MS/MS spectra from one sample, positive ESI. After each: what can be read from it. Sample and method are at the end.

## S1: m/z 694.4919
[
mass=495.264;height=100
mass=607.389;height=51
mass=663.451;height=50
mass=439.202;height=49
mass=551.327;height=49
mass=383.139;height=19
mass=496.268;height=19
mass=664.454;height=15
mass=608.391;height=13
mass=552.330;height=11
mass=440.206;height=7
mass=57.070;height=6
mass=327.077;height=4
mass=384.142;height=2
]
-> Losses from the precursor: CH5N to 663.451. Fragments with one fitting formula: 57.070 C4H9+. Elutes at 11.3 min.

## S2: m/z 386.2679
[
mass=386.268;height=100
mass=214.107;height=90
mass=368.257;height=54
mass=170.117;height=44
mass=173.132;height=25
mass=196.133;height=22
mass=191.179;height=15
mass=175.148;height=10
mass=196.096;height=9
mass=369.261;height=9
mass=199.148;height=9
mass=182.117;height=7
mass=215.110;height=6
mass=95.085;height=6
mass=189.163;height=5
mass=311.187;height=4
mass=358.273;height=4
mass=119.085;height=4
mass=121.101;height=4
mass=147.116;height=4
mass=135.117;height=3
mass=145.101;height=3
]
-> C24H36NO3+; most likely C24H35NO3 as [M+H]+. No structure assigned. Elutes at 11.2 min.
Peak assignments: 95.085 = C7H11+ | 119.085 = C9H11+ | 170.117 = C9H16NO2+ | 173.132 = C13H17+ | 175.148 = C13H19+ | 182.117 = C10H16NO2+ | 189.163 = C14H21+ | 191.179 = C14H23+ | 196.096 = C10H14NO3+ | 196.133 = C11H18NO2+ | 199.148 = C15H19+ | 358.273 = C23H36NO2+ (CO lost) | 368.257 = C24H34NO2+ (H2O lost) | 386.268 = C24H36NO3+ (precursor)

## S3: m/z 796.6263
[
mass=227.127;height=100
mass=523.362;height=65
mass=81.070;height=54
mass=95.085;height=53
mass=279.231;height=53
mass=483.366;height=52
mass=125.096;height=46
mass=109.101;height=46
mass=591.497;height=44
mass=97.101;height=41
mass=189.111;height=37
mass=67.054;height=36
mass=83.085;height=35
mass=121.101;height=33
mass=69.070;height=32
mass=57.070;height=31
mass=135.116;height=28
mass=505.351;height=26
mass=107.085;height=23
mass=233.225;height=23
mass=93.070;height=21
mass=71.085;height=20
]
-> Fragments with one fitting formula: 135.116 C10H15+, 125.096 C8H13O+, 121.101 C9H13+, 109.101 C8H13+, 107.085 C8H11+, 97.101 C7H13+, 95.085 C7H11+, 93.070 C7H9+, 83.085 C6H11+, 81.070 C6H9+, 71.085 C5H11+, 69.070 C5H9+, 67.054 C5H7+, 57.070 C4H9+. Elutes at 10.9 min.

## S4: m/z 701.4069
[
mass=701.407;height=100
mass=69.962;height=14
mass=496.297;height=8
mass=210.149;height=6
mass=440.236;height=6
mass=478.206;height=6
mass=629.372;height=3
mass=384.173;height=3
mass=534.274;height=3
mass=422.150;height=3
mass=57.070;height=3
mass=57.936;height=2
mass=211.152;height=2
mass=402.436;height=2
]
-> Best ion formula, uncertain: C42H63KO4P+. This ion alone may not settle the call. Elutes at 11.3 min.

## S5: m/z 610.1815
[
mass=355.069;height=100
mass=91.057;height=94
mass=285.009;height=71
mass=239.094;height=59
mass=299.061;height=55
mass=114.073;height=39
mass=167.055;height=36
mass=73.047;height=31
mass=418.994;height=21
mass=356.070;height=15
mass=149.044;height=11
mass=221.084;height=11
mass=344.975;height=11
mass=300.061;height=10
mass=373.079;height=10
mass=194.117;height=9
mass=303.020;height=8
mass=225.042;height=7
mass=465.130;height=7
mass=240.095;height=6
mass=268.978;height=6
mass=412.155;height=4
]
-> Reads as siloxane background ion. Elutes at 11.1 min.

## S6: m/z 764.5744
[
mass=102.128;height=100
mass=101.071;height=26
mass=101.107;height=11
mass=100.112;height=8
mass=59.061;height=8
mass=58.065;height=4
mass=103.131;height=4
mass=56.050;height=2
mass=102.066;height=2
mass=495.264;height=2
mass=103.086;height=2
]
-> Fragments with one fitting formula: 102.128 C6H16N+, 101.107 C5H13N2+, 101.071 C4H9N2O+, 100.112 C6H14N+, 59.061 C2H7N2+. Elutes at 11.3 min.

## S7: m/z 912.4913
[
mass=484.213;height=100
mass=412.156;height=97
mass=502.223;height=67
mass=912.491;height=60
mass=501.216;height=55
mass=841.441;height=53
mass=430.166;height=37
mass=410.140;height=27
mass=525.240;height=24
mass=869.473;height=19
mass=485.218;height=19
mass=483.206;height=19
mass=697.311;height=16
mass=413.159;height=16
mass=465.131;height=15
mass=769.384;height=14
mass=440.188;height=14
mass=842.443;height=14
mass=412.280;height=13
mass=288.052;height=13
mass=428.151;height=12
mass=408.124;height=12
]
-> Not annotated. Elutes at 11.0 min.

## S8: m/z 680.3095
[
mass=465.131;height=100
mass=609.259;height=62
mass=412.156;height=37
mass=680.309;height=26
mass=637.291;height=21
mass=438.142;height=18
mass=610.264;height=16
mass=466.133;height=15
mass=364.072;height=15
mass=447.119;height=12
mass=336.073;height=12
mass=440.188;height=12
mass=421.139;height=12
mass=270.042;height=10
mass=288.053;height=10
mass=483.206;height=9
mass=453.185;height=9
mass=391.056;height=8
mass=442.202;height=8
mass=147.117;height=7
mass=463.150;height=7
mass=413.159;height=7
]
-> Fragments with one fitting formula: 147.117 C11H15+. Elutes at 11.2 min.

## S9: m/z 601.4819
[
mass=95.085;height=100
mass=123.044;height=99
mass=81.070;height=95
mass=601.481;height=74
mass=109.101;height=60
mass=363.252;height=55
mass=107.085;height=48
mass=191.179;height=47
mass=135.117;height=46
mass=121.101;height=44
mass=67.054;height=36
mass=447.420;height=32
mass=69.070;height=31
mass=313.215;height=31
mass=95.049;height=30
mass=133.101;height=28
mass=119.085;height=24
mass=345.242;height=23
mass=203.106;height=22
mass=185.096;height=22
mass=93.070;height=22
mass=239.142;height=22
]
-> Best ion formula, uncertain: C38H65O5+. Elutes at 11.1 min.
Peak assignments: 67.054 = C5H7+ | 69.070 = C5H9+ | 81.070 = C6H9+ | 93.070 = C7H9+ | 95.049 = C6H7O+ | 95.085 = C7H11+ | 107.085 = C8H11+ | 109.101 = C8H13+ | 119.085 = C9H11+ | 121.101 = C9H13+ | 123.044 = C7H7O2+ | 133.101 = C10H13+ | 135.117 = C10H15+ | 185.096 = C13H13O+ | 191.179 = C14H23+ | 203.106 = C13H15O2+ | 239.142 = C17H19O+ | 313.215 = C21H29O2+ | 345.242 = C22H33O3+ | 363.252 = C22H35O4+ | 447.420 = C30H55O2+ | 601.481 = C38H65O5+ (precursor)

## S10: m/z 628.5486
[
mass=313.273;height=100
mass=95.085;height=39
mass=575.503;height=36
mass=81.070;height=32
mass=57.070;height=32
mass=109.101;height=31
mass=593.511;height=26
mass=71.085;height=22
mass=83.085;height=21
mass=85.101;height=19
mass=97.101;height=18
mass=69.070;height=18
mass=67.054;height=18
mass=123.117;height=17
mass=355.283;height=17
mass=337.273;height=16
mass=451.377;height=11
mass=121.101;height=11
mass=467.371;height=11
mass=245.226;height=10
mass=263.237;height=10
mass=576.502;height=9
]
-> C37H74NO6+; most likely C37H70O6 as [M+NH4]+. No structure assigned. Elutes at 11.0 min.
Peak assignments: 57.070 = C4H9+ | 67.054 = C5H7+ | 69.070 = C5H9+ | 71.085 = C5H11+ | 81.070 = C6H9+ | 83.085 = C6H11+ | 85.101 = C6H13+ | 95.085 = C7H11+ | 97.101 = C7H13+ | 109.101 = C8H13+ | 121.101 = C9H13+ | 123.117 = C9H15+ | 245.226 = C18H29+ | 263.237 = C18H31O+ | 313.273 = C19H37O3+ | 337.273 = C21H37O3+ | 355.283 = C21H39O4+ | 575.503 = C37H67O4+ (2 H2O + NH3 lost) | 593.511 = C37H69O5+ (H2O + NH3 lost)

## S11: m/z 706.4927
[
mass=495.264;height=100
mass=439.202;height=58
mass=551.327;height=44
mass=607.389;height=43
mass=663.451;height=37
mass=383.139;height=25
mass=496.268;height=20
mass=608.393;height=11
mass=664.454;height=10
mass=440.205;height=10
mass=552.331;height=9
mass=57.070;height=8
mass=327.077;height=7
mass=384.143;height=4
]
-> Tentative formulas, best first: C46H64N3O3+ 0.33. Fragments with one fitting formula: 57.070 C4H9+. Elutes at 11.3 min.

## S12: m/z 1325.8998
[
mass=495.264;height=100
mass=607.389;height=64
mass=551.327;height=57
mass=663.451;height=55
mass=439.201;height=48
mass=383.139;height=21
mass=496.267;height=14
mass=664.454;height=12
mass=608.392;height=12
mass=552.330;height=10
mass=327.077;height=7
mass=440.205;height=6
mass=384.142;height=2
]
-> Best ion formula, uncertain: C84H127O8P2+. This ion alone may not settle the call. Some main peaks are unassigned, so the spectrum may be mixed. Elutes at 11.3 min.

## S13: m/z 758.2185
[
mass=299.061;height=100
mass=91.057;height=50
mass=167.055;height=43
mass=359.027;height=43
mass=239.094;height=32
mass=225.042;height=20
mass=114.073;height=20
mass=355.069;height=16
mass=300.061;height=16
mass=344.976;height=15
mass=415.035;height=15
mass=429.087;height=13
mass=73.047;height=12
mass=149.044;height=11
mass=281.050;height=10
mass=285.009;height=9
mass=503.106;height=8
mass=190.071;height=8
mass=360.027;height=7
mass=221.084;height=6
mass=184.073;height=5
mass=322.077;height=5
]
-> Reads as siloxane background ion. Elutes at 11.2 min.

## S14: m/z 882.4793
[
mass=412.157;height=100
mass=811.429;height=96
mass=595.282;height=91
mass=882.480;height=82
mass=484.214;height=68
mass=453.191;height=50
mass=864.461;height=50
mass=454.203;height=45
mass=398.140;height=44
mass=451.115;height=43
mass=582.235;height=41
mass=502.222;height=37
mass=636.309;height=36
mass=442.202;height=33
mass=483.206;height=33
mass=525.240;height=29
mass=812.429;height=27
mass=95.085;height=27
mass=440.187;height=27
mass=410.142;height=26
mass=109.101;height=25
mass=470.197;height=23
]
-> Fragments with one fitting formula: 109.101 C8H13+, 95.085 C7H11+. Elutes at 10.9 min.

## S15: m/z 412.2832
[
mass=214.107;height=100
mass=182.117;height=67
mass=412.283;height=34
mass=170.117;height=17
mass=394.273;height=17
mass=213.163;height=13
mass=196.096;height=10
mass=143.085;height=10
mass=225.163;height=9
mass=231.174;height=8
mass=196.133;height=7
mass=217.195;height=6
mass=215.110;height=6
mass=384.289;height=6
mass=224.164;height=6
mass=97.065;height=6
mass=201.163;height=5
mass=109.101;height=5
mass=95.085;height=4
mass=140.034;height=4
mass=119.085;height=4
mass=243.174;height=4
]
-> Ion formula C26H38NO3+; adduct and structure open. Likely class: Prenol lipids. Elutes at 11.1 min.
Peak assignments: 95.085 = C7H11+ | 97.065 = C6H9O+ | 109.101 = C8H13+ | 119.085 = C9H11+ | 140.034 = C6H6NO3+ | 143.085 = C11H11+ | 170.117 = C9H16NO2+ | 182.117 = C10H16NO2+ | 196.096 = C10H14NO3+ | 196.133 = C11H18NO2+ | 201.163 = C15H21+ | 213.163 = C16H21+ | 217.195 = C16H25+ | 224.164 = C13H22NO2+ | 225.163 = C17H21+ | 231.174 = C16H23O+ | 243.174 = C17H23O+ | 384.289 = C25H38NO2+ (CO lost) | 394.273 = C26H36NO2+ (H2O lost) | 412.283 = C26H38NO3+ (precursor)

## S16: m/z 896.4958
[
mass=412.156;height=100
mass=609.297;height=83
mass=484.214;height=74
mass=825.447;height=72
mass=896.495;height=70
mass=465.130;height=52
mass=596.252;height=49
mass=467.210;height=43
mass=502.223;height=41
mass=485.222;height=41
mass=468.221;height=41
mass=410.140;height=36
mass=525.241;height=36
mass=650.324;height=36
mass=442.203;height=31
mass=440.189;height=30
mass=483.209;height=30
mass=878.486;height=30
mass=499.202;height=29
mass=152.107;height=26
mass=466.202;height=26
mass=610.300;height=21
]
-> Losses from the precursor: H2O to 878.486. Fragments with one fitting formula: 152.107 C9H14NO+. Elutes at 11.1 min.

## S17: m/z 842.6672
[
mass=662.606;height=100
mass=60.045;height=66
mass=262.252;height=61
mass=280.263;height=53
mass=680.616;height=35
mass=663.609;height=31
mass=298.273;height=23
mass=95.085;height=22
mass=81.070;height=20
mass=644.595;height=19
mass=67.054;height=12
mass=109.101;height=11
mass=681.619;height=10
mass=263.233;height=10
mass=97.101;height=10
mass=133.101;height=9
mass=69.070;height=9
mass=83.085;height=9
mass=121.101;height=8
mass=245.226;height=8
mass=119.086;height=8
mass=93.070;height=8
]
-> Tentatively the lipid HexCer 42:2;O4 (C48H91NO10, [M+H]+). Elutes at 10.9 min.
Peak assignments: 60.045 = C2H6NO+ | 67.054 = C5H7+ | 69.070 = C5H9+ | 81.070 = C6H9+ | 83.085 = C6H11+ | 93.070 = C7H9+ | 95.085 = C7H11+ | 97.101 = C7H13+ | 109.101 = C8H13+ | 119.086 = C9H11+ | 121.101 = C9H13+ | 133.101 = C10H13+ | 245.226 = C18H29+ | 262.252 = C18H32N+ | 280.263 = C18H34NO+ | 298.273 = C18H36NO2+ | 644.595 = C42H78NO3+ | 662.606 = C42H80NO4+ | 680.616 = C42H82NO5+

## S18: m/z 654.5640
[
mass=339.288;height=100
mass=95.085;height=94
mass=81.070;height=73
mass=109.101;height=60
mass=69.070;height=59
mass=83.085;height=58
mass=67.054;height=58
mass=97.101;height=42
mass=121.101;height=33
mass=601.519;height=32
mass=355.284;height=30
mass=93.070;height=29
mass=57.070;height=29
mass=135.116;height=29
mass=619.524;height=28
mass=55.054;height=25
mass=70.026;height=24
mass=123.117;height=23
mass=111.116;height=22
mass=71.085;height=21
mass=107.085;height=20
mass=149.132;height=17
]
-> Best ion formula, uncertain: C39H76NO6+. Elutes at 11.0 min.
Peak assignments: 55.054 = C4H7+ | 57.070 = C4H9+ | 67.054 = C5H7+ | 69.070 = C5H9+ | 71.085 = C5H11+ | 81.070 = C6H9+ | 83.085 = C6H11+ | 93.070 = C7H9+ | 95.085 = C7H11+ | 97.101 = C7H13+ | 107.085 = C8H11+ | 109.101 = C8H13+ | 111.116 = C8H15+ | 121.101 = C9H13+ | 123.117 = C9H15+ | 135.116 = C10H15+ | 149.132 = C11H17+ | 339.288 = C21H39O3+ | 355.284 = C21H39O4+ | 601.519 = C39H69O4+ (2 H2O + NH3 lost)

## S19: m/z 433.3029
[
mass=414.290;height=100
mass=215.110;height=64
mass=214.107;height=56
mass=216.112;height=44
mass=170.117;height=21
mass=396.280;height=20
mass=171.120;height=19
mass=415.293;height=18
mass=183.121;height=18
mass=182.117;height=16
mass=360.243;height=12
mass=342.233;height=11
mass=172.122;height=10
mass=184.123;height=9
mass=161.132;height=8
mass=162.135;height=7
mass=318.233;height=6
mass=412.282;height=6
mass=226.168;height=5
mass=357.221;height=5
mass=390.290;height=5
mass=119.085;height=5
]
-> Fragments with one fitting formula: 170.117 C9H16NO2+, 161.132 C12H17+. Elutes at 10.9 min.

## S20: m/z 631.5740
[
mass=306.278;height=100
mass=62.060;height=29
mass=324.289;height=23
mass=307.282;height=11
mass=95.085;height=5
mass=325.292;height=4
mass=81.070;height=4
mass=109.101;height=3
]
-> Tentative formulas, best first: C40H75N2O3+ 0.42. Fragments with one fitting formula: 95.085 C7H11+, 62.060 C2H8NO+. Elutes at 10.9 min.

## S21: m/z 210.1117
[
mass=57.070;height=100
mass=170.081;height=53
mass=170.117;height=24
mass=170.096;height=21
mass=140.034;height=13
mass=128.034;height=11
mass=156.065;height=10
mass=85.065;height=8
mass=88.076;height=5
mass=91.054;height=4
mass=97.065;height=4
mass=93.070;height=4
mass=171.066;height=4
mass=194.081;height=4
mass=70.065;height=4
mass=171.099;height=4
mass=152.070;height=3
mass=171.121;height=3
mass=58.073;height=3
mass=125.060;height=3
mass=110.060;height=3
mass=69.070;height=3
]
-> Best ion formula, uncertain: C11H16NO3+. Elutes at 11.1 min.
Peak assignments: 57.070 = C4H9+ | 85.065 = C5H9O+ | 88.076 = C4H10NO+ | 91.054 = C7H7+ | 97.065 = C6H9O+ | 128.034 = C5H6NO3+ (C6H10 lost) | 140.034 = C6H6NO3+ (C5H10 lost) | 156.065 = C7H10NO3+ (C4H6 lost) | 170.081 = C8H12NO3+ (C3H4 lost)

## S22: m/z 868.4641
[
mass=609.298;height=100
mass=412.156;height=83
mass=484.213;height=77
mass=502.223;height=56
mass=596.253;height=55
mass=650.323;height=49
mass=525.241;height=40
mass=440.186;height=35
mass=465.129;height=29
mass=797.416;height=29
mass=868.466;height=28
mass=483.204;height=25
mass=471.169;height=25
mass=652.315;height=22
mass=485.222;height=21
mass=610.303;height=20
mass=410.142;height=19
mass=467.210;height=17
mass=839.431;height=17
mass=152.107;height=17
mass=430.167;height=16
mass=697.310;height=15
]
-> Fragments with one fitting formula: 152.107 C9H14NO+. Elutes at 11.0 min.

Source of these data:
Source: Alternaria
Mass spectrometer: Q Exactive
Preparation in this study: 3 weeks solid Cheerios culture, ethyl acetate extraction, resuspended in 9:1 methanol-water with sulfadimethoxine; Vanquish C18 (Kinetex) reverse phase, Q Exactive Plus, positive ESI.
Time: 3 weeks
Extract: ethyl acetate
Material: fungal culture extract
Method: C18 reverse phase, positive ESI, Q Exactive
Study: Chemical and Genetic Fungal Diversity
Repository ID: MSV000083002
